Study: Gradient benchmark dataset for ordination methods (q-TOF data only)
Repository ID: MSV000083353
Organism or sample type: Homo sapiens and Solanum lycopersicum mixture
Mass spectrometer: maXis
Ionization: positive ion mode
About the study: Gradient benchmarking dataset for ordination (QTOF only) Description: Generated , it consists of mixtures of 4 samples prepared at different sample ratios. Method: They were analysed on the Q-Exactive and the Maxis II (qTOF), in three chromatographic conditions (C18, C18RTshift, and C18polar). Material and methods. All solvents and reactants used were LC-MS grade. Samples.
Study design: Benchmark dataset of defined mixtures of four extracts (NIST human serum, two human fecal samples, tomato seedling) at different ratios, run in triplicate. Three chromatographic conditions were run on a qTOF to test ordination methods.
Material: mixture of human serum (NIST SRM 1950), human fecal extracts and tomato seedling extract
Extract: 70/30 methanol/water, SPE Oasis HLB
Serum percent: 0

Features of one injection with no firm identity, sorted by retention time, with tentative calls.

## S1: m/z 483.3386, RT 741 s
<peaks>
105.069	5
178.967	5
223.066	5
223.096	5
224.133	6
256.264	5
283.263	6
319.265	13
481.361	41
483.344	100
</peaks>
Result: By mass alone: 105.069 C8H9+. No formula scored well. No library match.

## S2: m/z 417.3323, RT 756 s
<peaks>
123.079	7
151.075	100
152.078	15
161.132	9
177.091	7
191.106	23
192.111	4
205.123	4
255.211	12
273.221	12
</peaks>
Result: Tentative composition C27H45O3+. A better scan would help confirm this.
Structure candidates for C27H44O3 [M+H]+, most likely first: 20% Tigogenin, CC1CCC2(OC1)OC1CC3C4CCC5CC(O)CCC5(C)C4CCC3(C)C1C2C; 11% CC1CCC2(OC1)OC1CC3C4CCC5CCC(O)CC5(C)C4CCC3(C)C1C2C; 4% CC1CCC2(OC1)OC1CC3C4CCC5CCCCC5(C)C4CC(O)C3(C)C1C2C; 3% CC1=C(CCC(C)CO)OC2CC3C4CCC5CC(O)CCC5(C)C4CCC3(C)C12; 62% not listed
Annotated peaks: 123.079 = C8H11O+; 151.075 = C9H11O2+; 161.132 = C12H17+; 177.091 = C11H13O2+; 191.106 = C12H15O2+; 255.211 = C19H27+; 273.221 = C19H29O+

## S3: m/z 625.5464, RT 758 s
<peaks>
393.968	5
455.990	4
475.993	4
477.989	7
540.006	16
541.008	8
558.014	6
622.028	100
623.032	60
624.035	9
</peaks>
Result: Ion formula C37H73N2O5+; adduct and structure open. Some main peaks are unassigned, so the spectrum may be mixed.

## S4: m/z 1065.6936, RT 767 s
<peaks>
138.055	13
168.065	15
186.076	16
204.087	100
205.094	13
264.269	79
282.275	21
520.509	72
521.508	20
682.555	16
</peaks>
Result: [M+H]+ of C54H100N2O18; a weak lead is CCCCCCCCCCCCCC=CC(O)C(COC1OC(CO)C(OC2OC(CO)C(O)C(OC3OC(CO)C(O)C(O)C3NC(C)=O)C2O)C(O)C1O)NC(=O)CCCCCCCCCCCCCCC or something close to it. Class: Sphingolipids.
Structure candidates for C54H100N2O18 [M+H]+, most likely first: 9% CCCCCCCCCCCCCC=CC(O)C(COC1OC(CO)C(OC2OC(CO)C(O)C(OC3OC(CO)C(O)C(O)C3NC(C)=O)C2O)C(O)C1O)NC(=O)CCCCCCCCCCCCCCC; 9% GA2 d18:1/16:0, CCCCCCCCCCCCCC=CC(O)C(COC1OC(CO)C(OC2OC(CO)C(OC3OC(CO)C(O)C(O)C3NC(C)=O)C(O)C2O)C(O)C1O)NC(=O)CCCCCCCCCCCCCCC; 82% not listed
Annotated peaks: 138.055 = C7H8NO2+; 168.065 = C8H10NO3+; 186.076 = C8H12NO4+; 204.087 = C8H14NO5+; 264.269 = C18H34N+

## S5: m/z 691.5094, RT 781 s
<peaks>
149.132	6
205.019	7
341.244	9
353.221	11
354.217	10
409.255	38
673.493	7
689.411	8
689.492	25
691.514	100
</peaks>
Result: By mass alone: 149.132 C11H17+. No formula scored well. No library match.

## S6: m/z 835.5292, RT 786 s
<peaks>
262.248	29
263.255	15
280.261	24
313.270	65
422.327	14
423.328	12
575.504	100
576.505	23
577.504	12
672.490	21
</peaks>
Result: Tentative composition C43H80O13P+. A better scan would help confirm this.

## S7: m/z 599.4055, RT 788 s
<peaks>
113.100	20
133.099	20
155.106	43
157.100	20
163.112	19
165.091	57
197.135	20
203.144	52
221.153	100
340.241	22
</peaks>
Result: Tentative composition C40H55O4+. A better scan would help confirm this.
Annotated peaks: 155.106 = C9H15O2+; 157.100 = C12H13+; 163.112 = C11H15O+; 165.091 = C10H13O2+; 203.144 = C14H19O+; 221.153 = C14H21O2+; 340.241 = C23H32O2+•

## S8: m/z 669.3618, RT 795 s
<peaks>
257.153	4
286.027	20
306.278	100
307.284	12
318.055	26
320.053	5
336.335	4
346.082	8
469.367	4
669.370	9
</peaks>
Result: Tentative composition C38H54ClN2O6+.
Structure candidates for C38H53ClN2O6 [M+H]+, most likely first: 18% CCCCCC=CCC=CCCCCCCCC(=O)NCCOCc1nc(C)c(C(=O)OC)c(-c2ccccc2Cl)c1C(=O)OCC (in silico); 82% not listed
Annotated peaks: 257.153 = C17H21O2+; 306.278 = C20H36NO+; 320.053 = C18H10NO5+; 469.367 = C31H49O3+; 669.370 = C38H54ClN2O6+ precursor

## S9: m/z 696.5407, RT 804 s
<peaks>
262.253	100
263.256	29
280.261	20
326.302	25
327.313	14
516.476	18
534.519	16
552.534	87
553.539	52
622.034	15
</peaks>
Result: Tentative composition C40H74NO8+. Class: Sphingolipids.
Annotated peaks: 262.253 = C18H32N+; 516.476 = C34H62NO2+; 552.534 = C35H70NO3+

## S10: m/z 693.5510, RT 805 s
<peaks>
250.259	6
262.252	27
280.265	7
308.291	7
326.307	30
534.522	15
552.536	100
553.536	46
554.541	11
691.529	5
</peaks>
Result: Probably PE-Cer 35:0;O3, C37H77N2O7P, as [M+H]+.
Annotated peaks: 262.252 = C18H32N+; 534.522 = C35H68NO2+; 552.536 = C35H70NO3+

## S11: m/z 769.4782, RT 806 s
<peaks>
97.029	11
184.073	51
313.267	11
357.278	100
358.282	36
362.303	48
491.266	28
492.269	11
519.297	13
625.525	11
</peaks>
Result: By mass alone: 97.029 C5H5O2+. No formula scored well. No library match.

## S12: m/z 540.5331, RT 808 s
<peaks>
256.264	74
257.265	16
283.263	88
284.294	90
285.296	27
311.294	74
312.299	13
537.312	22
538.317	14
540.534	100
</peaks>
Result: Ion formula C34H70NO3+; adduct and structure open. A better scan would help confirm this.
Annotated peaks: 256.264 = C16H34NO+; 283.263 = C18H35O2+; 284.294 = C18H38NO+; 311.294 = C20H39O2+; 540.534 = C34H70NO3+ precursor

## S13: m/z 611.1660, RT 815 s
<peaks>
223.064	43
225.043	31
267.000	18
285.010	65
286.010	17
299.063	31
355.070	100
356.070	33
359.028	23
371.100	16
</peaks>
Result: Likely siloxane background ion.

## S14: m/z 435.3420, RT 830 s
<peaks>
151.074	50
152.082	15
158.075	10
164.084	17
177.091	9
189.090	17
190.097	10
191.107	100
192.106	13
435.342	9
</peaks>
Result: By mass alone: 152.082 C7H10N3O+. No formula scored well. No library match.

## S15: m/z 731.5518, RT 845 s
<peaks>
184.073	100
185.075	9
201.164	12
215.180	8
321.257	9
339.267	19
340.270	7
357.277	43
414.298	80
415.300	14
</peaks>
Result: No formula scored well. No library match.
